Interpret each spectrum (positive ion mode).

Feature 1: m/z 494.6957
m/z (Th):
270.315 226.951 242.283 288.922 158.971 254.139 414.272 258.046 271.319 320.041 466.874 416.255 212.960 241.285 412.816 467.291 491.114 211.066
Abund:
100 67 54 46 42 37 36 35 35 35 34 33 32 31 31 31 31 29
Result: Reads as inorganic or metal-containing ion. This scan alone may not settle the call. RT = 10.1 min

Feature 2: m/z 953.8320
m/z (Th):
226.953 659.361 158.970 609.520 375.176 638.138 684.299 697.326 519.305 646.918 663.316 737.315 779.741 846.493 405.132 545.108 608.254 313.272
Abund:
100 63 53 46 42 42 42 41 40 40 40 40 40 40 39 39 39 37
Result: Best ion formula, uncertain: C60H109N2O6+. This ion alone may not settle the call. RT = 8.9 min

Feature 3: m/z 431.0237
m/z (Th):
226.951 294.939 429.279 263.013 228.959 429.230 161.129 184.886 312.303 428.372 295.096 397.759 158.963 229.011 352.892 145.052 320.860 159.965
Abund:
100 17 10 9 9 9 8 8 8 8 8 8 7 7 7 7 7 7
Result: Reads as inorganic or metal-containing ion. This scan alone may not settle the call. RT = 10.7 min

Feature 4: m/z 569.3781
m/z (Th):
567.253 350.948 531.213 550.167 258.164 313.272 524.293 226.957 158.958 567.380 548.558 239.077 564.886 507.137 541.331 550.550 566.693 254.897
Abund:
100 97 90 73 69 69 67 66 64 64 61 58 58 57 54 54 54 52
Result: Best ion formula, uncertain: C33H54NaO6+. This ion alone may not settle the call. RT = 8.3 min

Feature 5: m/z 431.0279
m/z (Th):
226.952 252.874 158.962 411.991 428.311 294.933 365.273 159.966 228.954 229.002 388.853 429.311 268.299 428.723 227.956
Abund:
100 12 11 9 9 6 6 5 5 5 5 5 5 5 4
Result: Reads as inorganic or metal-containing ion. RT = 11.2 min

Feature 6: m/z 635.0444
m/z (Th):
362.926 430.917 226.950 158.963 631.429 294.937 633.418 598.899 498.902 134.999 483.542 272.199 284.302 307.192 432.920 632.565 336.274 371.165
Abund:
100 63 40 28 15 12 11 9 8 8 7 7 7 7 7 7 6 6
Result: Reads as inorganic or metal-containing ion. RT = 11.4 min

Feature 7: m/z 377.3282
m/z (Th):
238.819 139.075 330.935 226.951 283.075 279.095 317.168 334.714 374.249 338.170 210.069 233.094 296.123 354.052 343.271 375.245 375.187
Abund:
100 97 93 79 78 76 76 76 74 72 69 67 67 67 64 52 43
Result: Ion formula C21H45O5+; adduct and structure open. This scan alone may not settle the call. RT = 6.9 min

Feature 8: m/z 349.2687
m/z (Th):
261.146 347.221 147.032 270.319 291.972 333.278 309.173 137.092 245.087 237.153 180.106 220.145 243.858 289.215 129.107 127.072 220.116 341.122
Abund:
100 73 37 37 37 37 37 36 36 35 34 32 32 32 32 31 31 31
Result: Best ion formula, uncertain: C20H38NaO3+. This ion alone may not settle the call. RT = 6.8 min

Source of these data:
Sample origin: Cyanobacteria
MS platform: maXis
Preparation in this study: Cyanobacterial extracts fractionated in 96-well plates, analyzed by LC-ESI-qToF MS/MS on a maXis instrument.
Method: LC-ESI-qToF MS/MS, maXis
Title: Cyanobacteria
MassIVE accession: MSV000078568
